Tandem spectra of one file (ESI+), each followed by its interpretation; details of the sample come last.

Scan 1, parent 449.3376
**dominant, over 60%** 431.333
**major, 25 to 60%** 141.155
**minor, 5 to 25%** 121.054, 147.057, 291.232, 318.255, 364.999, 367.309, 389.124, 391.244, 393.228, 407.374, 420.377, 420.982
Best ion formula, uncertain: C26H45N2O4+. This scan alone may not settle the call. It comes off at 12.0 min.

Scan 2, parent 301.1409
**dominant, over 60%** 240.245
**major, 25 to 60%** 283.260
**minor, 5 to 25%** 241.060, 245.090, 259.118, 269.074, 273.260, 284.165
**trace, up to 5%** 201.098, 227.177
Ion formula C16H22NaO4+; adduct and structure open. This ion alone may not settle the call. It comes off at 13.8 min.

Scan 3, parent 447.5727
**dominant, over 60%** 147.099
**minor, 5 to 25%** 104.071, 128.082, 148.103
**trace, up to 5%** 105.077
Fragments with one fitting formula: 128.082 C5H10N3O+, 104.071 C4H10NO2+. It comes off at 11.8 min.

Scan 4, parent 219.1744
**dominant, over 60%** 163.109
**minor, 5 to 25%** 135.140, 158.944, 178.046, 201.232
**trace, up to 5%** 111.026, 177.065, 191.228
Best ion formula, uncertain: C15H23O+. This scan alone may not settle the call. Much of the strong signal is not assigned to this ion. It comes off at 12.7 min.

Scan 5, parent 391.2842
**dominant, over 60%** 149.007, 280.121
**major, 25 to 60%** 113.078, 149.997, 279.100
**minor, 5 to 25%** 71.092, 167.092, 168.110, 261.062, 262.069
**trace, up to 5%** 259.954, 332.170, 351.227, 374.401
Ion formula C24H39O4+; adduct and structure open. This scan alone may not settle the call. Much of the strong signal is not assigned to this ion. It comes off at 12.6 min.

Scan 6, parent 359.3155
**dominant, over 60%** 95.085 [C7H11+], 341.306 [C21H41O3+]
**major, 25 to 60%** 109.102 [C8H13+]
**minor, 5 to 25%** 97.100 [C7H13+], 123.117 [C9H15+], 132.934, 137.132, 143.155, 212.048, 259.837, 274.944, 279.047, 289.911, 309.147
Tentatively the lipid MG 18:0 (C21H42O4, [M+H]+). This scan alone may not settle the call. (p = 0.59). It comes off at 11.7 min.

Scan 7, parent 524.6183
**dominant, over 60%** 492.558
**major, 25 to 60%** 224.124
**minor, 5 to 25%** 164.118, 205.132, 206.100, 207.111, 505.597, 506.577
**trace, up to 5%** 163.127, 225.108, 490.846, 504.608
Likely inorganic or metal-containing ion. This scan alone may not settle the call. (p = 0.76). It comes off at 11.9 min.

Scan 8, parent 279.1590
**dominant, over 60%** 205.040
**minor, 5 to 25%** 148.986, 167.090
Ion formula C16H23O4+; adduct and structure open. This scan alone may not settle the call. Much of the strong signal is not assigned to this ion. It comes off at 11.9 min.

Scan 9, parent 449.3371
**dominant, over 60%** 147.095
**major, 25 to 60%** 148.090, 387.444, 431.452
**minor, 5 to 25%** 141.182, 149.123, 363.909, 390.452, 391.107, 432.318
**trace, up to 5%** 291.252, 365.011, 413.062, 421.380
Best ion formula, uncertain: C26H45N2O4+. This scan alone may not settle the call. Much of the strong signal is not assigned to this ion. It comes off at 13.6 min.

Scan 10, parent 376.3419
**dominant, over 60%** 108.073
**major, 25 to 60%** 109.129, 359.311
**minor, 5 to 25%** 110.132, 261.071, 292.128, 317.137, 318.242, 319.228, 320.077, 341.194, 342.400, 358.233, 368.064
Best ion formula, uncertain: C21H46NO4+. This scan alone may not settle the call. Much of the strong signal is not assigned to this ion. It comes off at 11.8 min.

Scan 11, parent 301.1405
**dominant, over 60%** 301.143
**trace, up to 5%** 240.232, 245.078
Ion formula C16H22NaO4+; adduct and structure open. This scan alone may not settle the call. It comes off at 11.8 min.

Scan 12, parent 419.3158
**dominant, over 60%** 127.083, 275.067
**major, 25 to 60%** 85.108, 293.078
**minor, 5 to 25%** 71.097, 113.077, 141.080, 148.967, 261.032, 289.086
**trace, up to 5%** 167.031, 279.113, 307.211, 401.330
Ion formula C26H43O4+; adduct and structure open. This scan alone may not settle the call. Much of the strong signal is not assigned to this ion. It comes off at 13.4 min.

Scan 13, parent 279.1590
**dominant, over 60%** 149.024 [C8H5O3+]
**major, 25 to 60%** 223.052
**minor, 5 to 25%** 205.042
**trace, up to 5%** 197.133, 215.144 [C15H19O+]
Tentatively Dibutyl phthalate, CCCCOC(=O)c1ccccc1C(=O)OCCCC or a related isomer (C16H22O4, [M+H]+). Class: Benzene and substituted derivatives. (p = 0.52). It comes off at 12.3 min.
Possible structures for C16H22O4 [M+H]+ (probability): Dibutyl phthalate, CCCCOC(=O)c1ccccc1C(=O)OCCCC 0.52; Diisobutyl phthalate, CC(C)COC(=O)c1ccccc1C(=O)OCC(C)C 0.09; Octyl hydrogen phthalate, CCCCCCCCOC(=O)c1ccccc1C(=O)O 0.04; something else 0.35

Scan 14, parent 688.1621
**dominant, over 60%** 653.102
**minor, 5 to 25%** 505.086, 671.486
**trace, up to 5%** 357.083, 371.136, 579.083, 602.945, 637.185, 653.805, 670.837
Likely siloxane background ion. This scan alone may not settle the call. (p = 0.93). It comes off at 13.1 min.

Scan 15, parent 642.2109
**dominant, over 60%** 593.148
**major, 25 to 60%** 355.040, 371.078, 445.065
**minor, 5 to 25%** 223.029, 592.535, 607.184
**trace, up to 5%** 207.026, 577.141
Likely siloxane background ion. This scan alone may not settle the call. (p = 0.93). It comes off at 13.1 min.

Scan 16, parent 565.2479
**dominant, over 60%** 223.052 [C11H12O3P+], 279.115 [C15H20O3P+], 509.186 [C25H35O7P2+]
**major, 25 to 60%** 215.143 [C15H19O+], 271.206 [C19H27O+], 453.123 [C21H27O7P2+], 565.249 [C29H43O7P2+ precursor]
**minor, 5 to 25%** 159.081 [C11H11O+], 213.164 [C16H21+], 241.063 [C11H14O4P+], 297.125 [C15H22O4P+], 335.178 [C19H28O3P+], 377.092 [C15H23O7P2+], 397.061 [C17H19O7P2+]
Best ion formula, uncertain: C29H43O7P2+. (p = 0.58). It comes off at 12.2 min.

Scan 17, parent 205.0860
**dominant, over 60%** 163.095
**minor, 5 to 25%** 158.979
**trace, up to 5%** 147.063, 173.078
Ion formula C12H13O3+; adduct and structure open. This scan alone may not settle the call. Much of the strong signal is not assigned to this ion. It comes off at 12.0 min.

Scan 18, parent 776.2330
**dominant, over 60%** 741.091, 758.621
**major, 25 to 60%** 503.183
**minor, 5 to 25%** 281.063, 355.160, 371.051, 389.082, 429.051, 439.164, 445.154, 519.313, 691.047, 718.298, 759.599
Likely siloxane background ion. This scan alone may not settle the call. (p = 0.93). It comes off at 14.0 min.

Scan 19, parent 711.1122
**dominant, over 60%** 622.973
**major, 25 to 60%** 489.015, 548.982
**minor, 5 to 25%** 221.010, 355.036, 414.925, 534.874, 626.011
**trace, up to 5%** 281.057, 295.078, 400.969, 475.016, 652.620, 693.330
Likely siloxane background ion. This scan alone may not settle the call. (p = 0.93). It comes off at 13.8 min.

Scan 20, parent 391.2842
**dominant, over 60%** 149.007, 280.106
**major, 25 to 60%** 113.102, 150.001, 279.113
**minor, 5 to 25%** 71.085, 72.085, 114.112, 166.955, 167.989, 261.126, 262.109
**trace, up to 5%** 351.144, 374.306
Best ion formula, uncertain: C24H39O4+. This scan alone may not settle the call. Much of the strong signal is not assigned to this ion. It comes off at 14.0 min.

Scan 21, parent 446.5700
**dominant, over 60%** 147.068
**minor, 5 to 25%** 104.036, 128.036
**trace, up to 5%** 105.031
Likely siloxane background ion. This scan alone may not settle the call. (p = 0.93). It comes off at 11.8 min.

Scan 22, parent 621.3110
**dominant, over 60%** 621.311 [C33H51O7P2+ precursor]
**minor, 5 to 25%** 117.010, 377.092 [C15H23O7P2+], 509.187 [C25H35O7P2+], 535.239 [C28H41O6P2+], 565.249 [C29H43O7P2+]
**trace, up to 5%** 147.117 [C11H15+], 307.110 [C16H20O4P+], 321.030 [C11H15O7P2+], 363.173 [C20H28O4P+], 433.155 [C19H31O7P2+], 453.124 [C21H27O7P2+], 479.176 [C24H33O6P2+], 591.302 [C32H49O6P2+]
C33H51O7P2+; most likely C33H50O7P2 as [M+H]+. No structure assigned. This scan alone may not settle the call. (p = 0.76). It comes off at 12.9 min.
Possible structures for C33H50O7P2 [M+H]+ (probability): CC(C)(C)c1ccc(OP2OCC3(CO2)COP(=O)(Oc2ccc(C(C)(C)C)cc2C(C)(C)C)OC3)c(C(C)(C)C)c1 0.26; CC(C)(C)c1ccc(OP2(=O)OCC3(CO2)COP(=O)(c2ccc(C(C)(C)C)cc2C(C)(C)C)OC3)c(C(C)(C)C)c1 (in silico) 0.03; something else 0.71

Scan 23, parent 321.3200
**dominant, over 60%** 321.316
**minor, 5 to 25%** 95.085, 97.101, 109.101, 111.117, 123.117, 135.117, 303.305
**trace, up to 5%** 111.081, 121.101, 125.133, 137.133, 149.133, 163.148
Fragments with one fitting formula: 121.101 C9H13+, 111.117 C8H15+, 111.081 C7H11O+, 109.101 C8H13+, 97.101 C7H13+, 95.085 C7H11+. It comes off at 13.9 min.

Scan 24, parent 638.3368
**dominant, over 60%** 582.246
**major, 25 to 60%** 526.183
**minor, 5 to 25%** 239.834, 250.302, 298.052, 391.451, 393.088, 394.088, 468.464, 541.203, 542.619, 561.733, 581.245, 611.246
Ion formula C33H54NO7P2+; adduct and structure open. This ion alone may not settle the call. Much of the strong signal is not assigned to this ion. It comes off at 12.2 min.

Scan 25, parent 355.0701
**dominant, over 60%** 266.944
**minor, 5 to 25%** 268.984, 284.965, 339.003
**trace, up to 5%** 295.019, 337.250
Likely siloxane background ion. This scan alone may not settle the call. (p = 0.93). It comes off at 13.2 min.

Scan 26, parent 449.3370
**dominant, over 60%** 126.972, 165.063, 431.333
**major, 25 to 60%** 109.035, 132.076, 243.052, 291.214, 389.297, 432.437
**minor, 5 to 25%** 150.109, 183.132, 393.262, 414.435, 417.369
Best ion formula, uncertain: C26H45N2O4+. This scan alone may not settle the call. Much of the strong signal is not assigned to this ion. It comes off at 11.4 min.

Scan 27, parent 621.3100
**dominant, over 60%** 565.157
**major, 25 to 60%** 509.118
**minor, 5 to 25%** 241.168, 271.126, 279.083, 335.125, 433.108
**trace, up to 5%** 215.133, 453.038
Ion formula C33H51O7P2+; adduct and structure open. This scan alone may not settle the call. Much of the strong signal is not assigned to this ion. It comes off at 12.3 min.

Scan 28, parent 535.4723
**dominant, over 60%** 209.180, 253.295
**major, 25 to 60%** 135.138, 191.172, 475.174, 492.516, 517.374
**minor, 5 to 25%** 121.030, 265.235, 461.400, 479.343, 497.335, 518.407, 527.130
Ion formula C34H63O4+; adduct and structure open. This scan alone may not settle the call. It comes off at 13.9 min.

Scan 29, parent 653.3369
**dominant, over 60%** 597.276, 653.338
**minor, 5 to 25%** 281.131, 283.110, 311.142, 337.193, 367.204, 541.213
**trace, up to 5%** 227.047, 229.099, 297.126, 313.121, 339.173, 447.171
Candidate ion formulas, none certain: C34H55O8P2+, score 0.50. If right, neutral C34H54O8P2, [M+H]+. Assuming C34H55O8P2+: main product ions: 597.276 C30H47O8P2+, 541.213 C26H39O8P2+, 447.171 C20H33O7P2+, 367.204 C20H32O4P+, 339.173 C18H28O4P+, 337.193 C19H30O3P+, 313.121 C15H22O5P+, 311.142 C16H24O4P+, 297.126 C15H22O4P+, 283.110 C14H20O4P+, 281.131 C15H22O3P+, 229.099 C11H18O3P+, 227.047 C10H12O4P+. Neutral losses: C4H8 to 597.276. It comes off at 12.0 min.

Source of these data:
Instrument: LTQ Velos ETD
Study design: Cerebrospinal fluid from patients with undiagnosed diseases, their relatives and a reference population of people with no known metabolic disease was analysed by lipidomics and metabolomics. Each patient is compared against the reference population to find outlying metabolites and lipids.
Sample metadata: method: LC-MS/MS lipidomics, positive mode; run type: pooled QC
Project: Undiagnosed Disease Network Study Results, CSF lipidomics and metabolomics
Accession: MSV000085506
